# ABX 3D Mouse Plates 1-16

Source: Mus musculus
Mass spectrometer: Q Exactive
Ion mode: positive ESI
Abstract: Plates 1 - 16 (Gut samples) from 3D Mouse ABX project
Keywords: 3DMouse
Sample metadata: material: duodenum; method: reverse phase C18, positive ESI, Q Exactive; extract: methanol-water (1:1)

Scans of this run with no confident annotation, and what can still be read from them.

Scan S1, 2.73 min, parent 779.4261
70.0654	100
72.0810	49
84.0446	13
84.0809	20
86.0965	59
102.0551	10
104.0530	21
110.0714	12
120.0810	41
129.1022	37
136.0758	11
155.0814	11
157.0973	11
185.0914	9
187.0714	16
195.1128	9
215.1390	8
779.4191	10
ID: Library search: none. Formula: undetermined. Low-mass fragments fit 157.0973 C7H13N2O2+, 155.0814 C7H11N2O2+, 136.0758 C8H10NO+, 120.0810 C8H10N+, 110.0714 C5H8N3+, 102.0551 C4H8NO2+, 86.0965 C5H12N+, 84.0809 C5H10N+, 84.0446 C4H6NO+, 72.0810 C4H10N+, 70.0654 C4H8N+. Often a marker: 120.0810 (phenylalanine immonium), 86.0965 (leucine or isoleucine immonium), 84.0809 (lysine or pipecolate immonium); isomers are possible.

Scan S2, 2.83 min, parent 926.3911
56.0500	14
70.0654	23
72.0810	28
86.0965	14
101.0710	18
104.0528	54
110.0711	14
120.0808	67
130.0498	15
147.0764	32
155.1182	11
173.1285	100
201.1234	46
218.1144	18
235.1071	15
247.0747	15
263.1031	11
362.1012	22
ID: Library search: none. Formula: undetermined. Low-mass fragments fit 173.1285 C8H17N2O2+, 155.1182 C8H15N2O+, 147.0764 C5H11N2O3+, 130.0498 C5H8NO3+, 120.0808 C8H10N+, 110.0711 C5H8N3+, 101.0710 C4H9N2O+, 86.0965 C5H12N+, 72.0810 C4H10N+, 70.0654 C4H8N+, 56.0500 C3H6N+. Often a marker: 120.0808 (phenylalanine immonium), 70.0654 (proline immonium); isomers are possible.

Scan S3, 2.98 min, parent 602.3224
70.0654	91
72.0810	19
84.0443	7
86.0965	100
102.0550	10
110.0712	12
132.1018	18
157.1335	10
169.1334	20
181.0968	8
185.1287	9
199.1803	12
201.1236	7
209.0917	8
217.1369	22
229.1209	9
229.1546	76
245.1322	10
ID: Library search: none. Formula candidates: C35H44N3O6+, score 0.11. Low-mass fragments fit 169.1334 C9H17N2O+, 157.1335 C8H17N2O+, 132.1018 C6H14NO2+, 110.0712 C5H8N3+, 102.0550 C4H8NO2+, 86.0965 C5H12N+, 84.0443 C4H6NO+, 72.0810 C4H10N+, 70.0654 C4H8N+. Often a marker: 86.0965 (leucine or isoleucine immonium), 70.0654 (proline immonium); isomers are possible.

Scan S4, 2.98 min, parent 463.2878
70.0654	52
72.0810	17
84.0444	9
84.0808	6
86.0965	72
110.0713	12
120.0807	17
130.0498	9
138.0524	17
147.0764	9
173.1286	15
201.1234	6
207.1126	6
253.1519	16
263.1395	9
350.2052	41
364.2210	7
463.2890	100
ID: Ion C22H40N4NaO5+, likely [M+Na]+ of C22H40N4O5; structure open. Confidence 0.74.
Fragment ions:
  70.0654 = C4H8N+
  72.0810 = C4H10N+
  84.0444 = C4H6NO+
  84.0808 = C5H10N+
  86.0965 = C5H12N+
  110.0713 = C5H8N3+
  120.0807 = C8H10N+
  130.0498 = C5H8NO3+
  138.0524 = C5H9NNaO2+
  147.0764 = C5H11N2O3+
  173.1286 = C8H17N2O2+
  201.1234 = C9H17N2O3+
  207.1126 = C11H15N2O2+
  253.1519 = C11H22N2NaO3+
  263.1395 = C14H19N2O3+
  350.2052 = C16H29N3NaO4+
  364.2210 = C17H31N3NaO4+ (C5H9NO lost)
  463.2890 = precursor

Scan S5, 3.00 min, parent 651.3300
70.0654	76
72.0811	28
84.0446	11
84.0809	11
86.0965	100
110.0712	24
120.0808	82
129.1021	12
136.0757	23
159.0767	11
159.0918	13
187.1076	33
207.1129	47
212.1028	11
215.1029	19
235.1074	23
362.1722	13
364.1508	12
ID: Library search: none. Formula: undetermined. Low-mass fragments fit 159.0918 C10H11N2+, 159.0767 C6H11N2O3+, 136.0757 C8H10NO+, 120.0808 C8H10N+, 110.0712 C5H8N3+, 86.0965 C5H12N+, 84.0809 C5H10N+, 84.0446 C4H6NO+, 72.0811 C4H10N+, 70.0654 C4H8N+. Often a marker: 136.0757 (tyrosine immonium), 120.0808 (phenylalanine immonium), 110.0712 (histidine immonium); isomers are possible.

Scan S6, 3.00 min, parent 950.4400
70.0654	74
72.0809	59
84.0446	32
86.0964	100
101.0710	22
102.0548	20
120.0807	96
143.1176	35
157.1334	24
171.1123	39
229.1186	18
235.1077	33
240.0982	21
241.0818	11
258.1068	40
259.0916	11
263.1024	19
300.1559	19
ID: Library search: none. Formula: undetermined. Low-mass fragments fit 157.1334 C8H17N2O+, 120.0807 C8H10N+, 102.0548 C4H8NO2+, 101.0710 C4H9N2O+, 86.0964 C5H12N+, 84.0446 C4H6NO+, 72.0809 C4H10N+, 70.0654 C4H8N+. Often a marker: 120.0807 (phenylalanine immonium), 86.0964 (leucine or isoleucine immonium), 84.0446 (glutamate or glutamine fragment); isomers are possible.

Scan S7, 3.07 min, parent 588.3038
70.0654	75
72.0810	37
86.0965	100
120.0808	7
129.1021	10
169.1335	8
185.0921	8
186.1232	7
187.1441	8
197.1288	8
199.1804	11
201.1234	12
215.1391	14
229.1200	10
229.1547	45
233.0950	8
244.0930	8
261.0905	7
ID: Best ion formula, uncertain: C29H42N5O8+. Another ion of the same compound would help confirm this. Confidence 0.66.
Fragment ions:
  70.0654 = C4H8N+
  72.0810 = C4H10N+
  86.0965 = C5H12N+
  120.0808 = C8H10N+
  169.1335 = C9H17N2O+
  185.0921 = C8H13N2O3+
  186.1232 = C8H16N3O2+
  187.1441 = C9H19N2O2+
  197.1288 = C10H17N2O2+
  199.1804 = C11H23N2O+
  201.1234 = C9H17N2O3+
  215.1391 = C10H19N2O3+
  229.1547 = C11H21N2O3+
  244.0930 = C9H14N3O5+
  261.0905 = C18H13O2+

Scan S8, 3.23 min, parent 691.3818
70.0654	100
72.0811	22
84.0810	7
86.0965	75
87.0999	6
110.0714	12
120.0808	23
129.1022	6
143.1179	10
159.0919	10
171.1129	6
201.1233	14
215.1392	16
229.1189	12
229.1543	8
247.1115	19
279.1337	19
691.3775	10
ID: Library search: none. Formula: undetermined. Low-mass fragments fit 171.1129 C8H15N2O2+, 159.0919 C10H11N2+, 143.1179 C7H15N2O+, 120.0808 C8H10N+, 110.0714 C5H8N3+, 86.0965 C5H12N+, 84.0810 C5H10N+, 72.0811 C4H10N+, 70.0654 C4H8N+. Often a marker: 120.0808 (phenylalanine immonium), 86.0965 (leucine or isoleucine immonium), 70.0654 (proline immonium); isomers are possible.

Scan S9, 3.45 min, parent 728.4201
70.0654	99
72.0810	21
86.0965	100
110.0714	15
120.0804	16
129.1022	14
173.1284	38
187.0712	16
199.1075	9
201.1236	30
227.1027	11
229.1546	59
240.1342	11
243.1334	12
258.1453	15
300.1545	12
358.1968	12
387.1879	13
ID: Best ion formula, uncertain: C33H58N7O11+. Confidence 0.58.
Fragment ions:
  70.0654 = C4H8N+
  72.0810 = C4H10N+
  86.0965 = C5H12N+
  110.0714 = C5H8N3+
  120.0804 = C8H10N+
  173.1284 = C8H17N2O2+
  187.0712 = C7H11N2O4+
  199.1075 = C9H15N2O3+
  201.1236 = C9H17N2O3+
  227.1027 = C10H15N2O4+
  229.1546 = C11H21N2O3+
  240.1342 = C11H18N3O3+
  243.1334 = C11H19N2O4+
  300.1545 = C13H22N3O5+
  358.1968 = C16H28N3O6+
  387.1879 = C16H27N4O7+

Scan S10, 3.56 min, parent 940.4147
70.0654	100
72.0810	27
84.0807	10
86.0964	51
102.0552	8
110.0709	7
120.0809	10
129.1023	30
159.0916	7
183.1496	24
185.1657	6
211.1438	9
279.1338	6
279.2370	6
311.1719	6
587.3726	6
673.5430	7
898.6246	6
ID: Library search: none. Formula: undetermined. Low-mass fragments fit 159.0916 C10H11N2+, 120.0809 C8H10N+, 110.0709 C5H8N3+, 102.0552 C4H8NO2+, 86.0964 C5H12N+, 84.0807 C5H10N+, 72.0810 C4H10N+, 70.0654 C4H8N+. Often a marker: 86.0964 (leucine or isoleucine immonium), 70.0654 (proline immonium); isomers are possible.

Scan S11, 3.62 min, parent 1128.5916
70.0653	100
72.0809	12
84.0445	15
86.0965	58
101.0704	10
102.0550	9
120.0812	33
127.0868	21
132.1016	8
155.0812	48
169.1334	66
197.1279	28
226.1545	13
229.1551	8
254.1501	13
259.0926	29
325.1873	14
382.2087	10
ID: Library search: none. Formula: undetermined. Low-mass fragments fit 169.1334 C9H17N2O+, 127.0868 C6H11N2O+, 120.0812 C8H10N+, 102.0550 C4H8NO2+, 101.0704 C4H9N2O+, 86.0965 C5H12N+, 84.0445 C4H6NO+, 72.0809 C4H10N+, 70.0653 C4H8N+. Often a marker: 120.0812 (phenylalanine immonium), 86.0965 (leucine or isoleucine immonium), 70.0653 (proline immonium); isomers are possible.

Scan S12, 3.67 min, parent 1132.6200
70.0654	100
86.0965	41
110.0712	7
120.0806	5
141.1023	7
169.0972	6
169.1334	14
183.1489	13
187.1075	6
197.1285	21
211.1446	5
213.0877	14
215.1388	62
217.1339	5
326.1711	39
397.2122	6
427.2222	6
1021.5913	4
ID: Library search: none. Formula: undetermined. Low-mass fragments fit 169.1334 C9H17N2O+, 169.0972 C8H13N2O2+, 141.1023 C7H13N2O+, 110.0712 C5H8N3+, 86.0965 C5H12N+, 70.0654 C4H8N+. Often a marker: 86.0965 (leucine or isoleucine immonium), 70.0654 (proline immonium); isomers are possible.

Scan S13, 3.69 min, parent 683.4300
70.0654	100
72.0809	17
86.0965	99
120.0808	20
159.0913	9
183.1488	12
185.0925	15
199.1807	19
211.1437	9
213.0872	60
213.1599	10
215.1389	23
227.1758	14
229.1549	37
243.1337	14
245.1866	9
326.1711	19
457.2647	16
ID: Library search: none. Formula: undetermined. Low-mass fragments fit 159.0913 C10H11N2+, 120.0808 C8H10N+, 86.0965 C5H12N+, 72.0809 C4H10N+, 70.0654 C4H8N+. Often a marker: 120.0808 (phenylalanine immonium), 86.0965 (leucine or isoleucine immonium), 70.0654 (proline immonium); isomers are possible.

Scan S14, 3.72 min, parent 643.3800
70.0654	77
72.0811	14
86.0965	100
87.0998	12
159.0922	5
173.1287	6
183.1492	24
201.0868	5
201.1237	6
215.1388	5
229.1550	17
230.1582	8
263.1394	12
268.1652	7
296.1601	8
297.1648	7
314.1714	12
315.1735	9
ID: Best ion formula, uncertain: C33H51N6O7+. The call may need more than this one scan. Confidence 0.59.
Ranked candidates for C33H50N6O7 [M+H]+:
  0.07 CCC(C)C(NC(=O)C1CCCN1C(=O)C(Cc1ccccc1)NC(=O)C1CCCN1C(=O)CN)C(=O)NC(CC(C)C)C(=O)O
  0.03 CCC(C)C(NC(=O)C(NC(=O)C1CCCN1C(=O)C(Cc1ccccc1)NC(=O)C1CCCN1C(=O)CN)C(C)CC)C(=O)O
  0.90 none of these
Fragment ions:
  70.0654 = C4H8N+
  72.0811 = C4H10N+
  86.0965 = C5H12N+
  159.0922 = C10H11N2+
  173.1287 = C8H17N2O2+
  183.1492 = C10H19N2O+
  201.0868 = C8H13N2O4+
  201.1237 = C9H17N2O3+
  215.1388 = C10H19N2O3+
  229.1550 = C11H21N2O3+
  263.1394 = C14H19N2O3+
  268.1652 = C13H22N3O3+
  296.1601 = C14H22N3O4+
  314.1714 = C14H24N3O5+
  315.1735 = C23H23O+

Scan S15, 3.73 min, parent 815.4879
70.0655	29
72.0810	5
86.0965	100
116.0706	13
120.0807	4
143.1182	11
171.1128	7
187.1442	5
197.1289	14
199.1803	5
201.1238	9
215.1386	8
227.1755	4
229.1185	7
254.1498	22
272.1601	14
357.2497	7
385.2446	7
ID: Best ion formula, uncertain: C37H67N8O12+. Confidence 0.70.
Fragment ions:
  70.0655 = C4H8N+
  72.0810 = C4H10N+
  86.0965 = C5H12N+
  116.0706 = C5H10NO2+
  120.0807 = C8H10N+
  143.1182 = C7H15N2O+
  171.1128 = C8H15N2O2+
  187.1442 = C9H19N2O2+
  197.1289 = C10H17N2O2+
  199.1803 = C11H23N2O+
  201.1238 = C9H17N2O3+
  215.1386 = C10H19N2O3+
  227.1755 = C12H23N2O2+
  229.1185 = C10H17N2O4+
  254.1498 = C12H20N3O3+
  272.1601 = C12H22N3O4+

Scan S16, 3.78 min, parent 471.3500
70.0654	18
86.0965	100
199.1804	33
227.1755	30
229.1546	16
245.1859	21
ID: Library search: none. Formula: undetermined. Low-mass fragments fit 86.0965 C5H12N+, 70.0654 C4H8N+. Often a marker: 70.0654 (proline immonium); isomers are possible.

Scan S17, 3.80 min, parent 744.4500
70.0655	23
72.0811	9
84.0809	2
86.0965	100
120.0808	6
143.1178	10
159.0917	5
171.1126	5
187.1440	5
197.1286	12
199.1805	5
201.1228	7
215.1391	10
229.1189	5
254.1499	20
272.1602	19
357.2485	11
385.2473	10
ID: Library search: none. Formula: undetermined. Low-mass fragments fit 143.1178 C7H15N2O+, 120.0808 C8H10N+, 86.0965 C5H12N+, 72.0811 C4H10N+, 70.0655 C4H8N+. Often a marker: 86.0965 (leucine or isoleucine immonium), 70.0655 (proline immonium); isomers are possible.

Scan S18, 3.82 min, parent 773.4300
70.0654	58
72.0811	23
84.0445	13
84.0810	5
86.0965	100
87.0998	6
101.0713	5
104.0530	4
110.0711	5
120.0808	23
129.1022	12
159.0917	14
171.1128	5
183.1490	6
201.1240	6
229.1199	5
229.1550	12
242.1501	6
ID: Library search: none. Formula: undetermined. Low-mass fragments fit 159.0917 C10H11N2+, 120.0808 C8H10N+, 101.0713 C4H9N2O+, 86.0965 C5H12N+, 84.0445 C4H6NO+, 72.0811 C4H10N+, 70.0654 C4H8N+. Often a marker: 120.0808 (phenylalanine immonium), 86.0965 (leucine or isoleucine immonium), 70.0654 (proline immonium); isomers are possible.

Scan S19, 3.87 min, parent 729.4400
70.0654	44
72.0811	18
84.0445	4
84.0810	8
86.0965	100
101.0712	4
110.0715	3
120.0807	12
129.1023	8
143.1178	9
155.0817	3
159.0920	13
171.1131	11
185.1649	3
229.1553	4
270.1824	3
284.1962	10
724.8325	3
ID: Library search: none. Formula: undetermined. Low-mass fragments fit 171.1131 C8H15N2O2+, 159.0920 C10H11N2+, 143.1178 C7H15N2O+, 120.0807 C8H10N+, 86.0965 C5H12N+, 84.0810 C5H10N+, 72.0811 C4H10N+, 70.0654 C4H8N+. Often a marker: 86.0965 (leucine or isoleucine immonium), 70.0654 (proline immonium); isomers are possible.

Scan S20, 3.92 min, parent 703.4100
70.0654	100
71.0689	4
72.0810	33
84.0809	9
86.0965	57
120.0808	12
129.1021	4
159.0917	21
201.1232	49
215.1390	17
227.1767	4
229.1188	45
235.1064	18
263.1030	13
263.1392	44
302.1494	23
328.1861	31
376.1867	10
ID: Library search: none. Formula: undetermined. Low-mass fragments fit 159.0917 C10H11N2+, 120.0808 C8H10N+, 86.0965 C5H12N+, 84.0809 C5H10N+, 72.0810 C4H10N+, 70.0654 C4H8N+. Often a marker: 159.0917 (tryptophan immonium), 86.0965 (leucine or isoleucine immonium), 70.0654 (proline immonium); isomers are possible.

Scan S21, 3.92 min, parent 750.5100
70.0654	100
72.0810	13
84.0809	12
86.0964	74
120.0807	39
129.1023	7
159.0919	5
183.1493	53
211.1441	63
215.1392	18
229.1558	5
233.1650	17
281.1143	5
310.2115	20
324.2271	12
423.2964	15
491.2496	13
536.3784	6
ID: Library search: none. Formula candidates: C37H72N3O12+, score 0.26. Low-mass fragments fit 120.0807 C8H10N+, 86.0964 C5H12N+, 84.0809 C5H10N+, 72.0810 C4H10N+, 70.0654 C4H8N+. Often a marker: 120.0807 (phenylalanine immonium), 86.0964 (leucine or isoleucine immonium), 70.0654 (proline immonium); isomers are possible.

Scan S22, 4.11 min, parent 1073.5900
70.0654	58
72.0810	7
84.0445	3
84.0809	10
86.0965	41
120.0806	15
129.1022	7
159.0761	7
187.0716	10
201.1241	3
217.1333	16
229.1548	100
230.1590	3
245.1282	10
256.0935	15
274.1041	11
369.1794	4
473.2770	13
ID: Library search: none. Formula: undetermined. Low-mass fragments fit 159.0761 C6H11N2O3+, 120.0806 C8H10N+, 86.0965 C5H12N+, 84.0809 C5H10N+, 72.0810 C4H10N+, 70.0654 C4H8N+. Often a marker: 86.0965 (leucine or isoleucine immonium), 70.0654 (proline immonium); isomers are possible.

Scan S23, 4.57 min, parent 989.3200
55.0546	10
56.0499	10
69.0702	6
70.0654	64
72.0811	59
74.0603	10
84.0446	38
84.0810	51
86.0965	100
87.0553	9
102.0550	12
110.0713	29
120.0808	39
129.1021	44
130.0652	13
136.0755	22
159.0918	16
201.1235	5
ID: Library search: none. Formula: undetermined. Low-mass fragments fit 159.0918 C10H11N2+, 136.0755 C8H10NO+, 130.0652 C9H8N+, 120.0808 C8H10N+, 110.0713 C5H8N3+, 102.0550 C4H8NO2+, 87.0553 C3H7N2O+, 86.0965 C5H12N+, 84.0810 C5H10N+, 84.0446 C4H6NO+, 74.0603 C3H8NO+, 72.0811 C4H10N+, 70.0654 C4H8N+, 69.0702 C5H9+, 56.0499 C3H6N+, 55.0546 C4H7+. Often a marker: 159.0918 (tryptophan immonium), 136.0755 (tyrosine immonium), 120.0808 (phenylalanine immonium); isomers are possible.

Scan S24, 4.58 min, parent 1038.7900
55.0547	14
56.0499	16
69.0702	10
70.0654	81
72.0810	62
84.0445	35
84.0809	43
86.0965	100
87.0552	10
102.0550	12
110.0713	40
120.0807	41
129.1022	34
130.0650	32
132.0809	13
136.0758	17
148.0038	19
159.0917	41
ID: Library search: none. Formula: undetermined. Low-mass fragments fit 159.0917 C10H11N2+, 136.0758 C8H10NO+, 132.0809 C9H10N+, 130.0650 C9H8N+, 120.0807 C8H10N+, 110.0713 C5H8N3+, 102.0550 C4H8NO2+, 87.0552 C3H7N2O+, 86.0965 C5H12N+, 84.0809 C5H10N+, 84.0445 C4H6NO+, 72.0810 C4H10N+, 70.0654 C4H8N+, 69.0702 C5H9+, 56.0499 C3H6N+, 55.0547 C4H7+. Often a marker: 159.0917 (tryptophan immonium), 136.0758 (tyrosine immonium), 130.0650 (indole methylene); isomers are possible.

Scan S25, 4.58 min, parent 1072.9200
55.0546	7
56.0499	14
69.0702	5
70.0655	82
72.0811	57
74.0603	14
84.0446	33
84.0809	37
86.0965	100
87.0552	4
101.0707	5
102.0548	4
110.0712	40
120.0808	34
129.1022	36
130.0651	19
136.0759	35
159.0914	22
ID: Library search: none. Formula: undetermined. Low-mass fragments fit 159.0914 C10H11N2+, 136.0759 C8H10NO+, 130.0651 C9H8N+, 120.0808 C8H10N+, 110.0712 C5H8N3+, 86.0965 C5H12N+, 84.0809 C5H10N+, 84.0446 C4H6NO+, 74.0603 C3H8NO+, 72.0811 C4H10N+, 70.0655 C4H8N+, 56.0499 C3H6N+, 55.0546 C4H7+. Often a marker: 159.0914 (tryptophan immonium), 136.0759 (tyrosine immonium), 130.0651 (indole methylene); isomers are possible.
